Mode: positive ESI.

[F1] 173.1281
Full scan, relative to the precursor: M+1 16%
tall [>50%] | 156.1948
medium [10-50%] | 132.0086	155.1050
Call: Composition C8H17N2O2+; not identified further. This scan alone may not settle the call. Some main peaks are unassigned, so the spectrum may be mixed. RT = 12.0 min Collision energy 35.

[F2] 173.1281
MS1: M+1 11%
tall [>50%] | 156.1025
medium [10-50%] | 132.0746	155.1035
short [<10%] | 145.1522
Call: Composition C8H17N2O2+; not identified further. This scan alone may not settle the call. (p = 0.97). RT = 12.0 min Collision energy 35.
Peak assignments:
- 156.1025 = C8H14NO2+ (NH3 lost)

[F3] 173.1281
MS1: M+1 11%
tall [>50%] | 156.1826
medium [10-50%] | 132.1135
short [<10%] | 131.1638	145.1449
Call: Best ion formula, uncertain: C8H17N2O2+. This scan alone may not settle the call. Some main peaks are unassigned, so the spectrum may be mixed. RT = 11.9 min Collision energy 35.

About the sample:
Species named by the depositors: Brassica oleracea var. capitata
Instrument: LTQ-FT (Thermo Fisher Scientific)
Sample: organism: Brassica oleracea var. capitata; tissue: leaf; cultivar: Kanroku
Title: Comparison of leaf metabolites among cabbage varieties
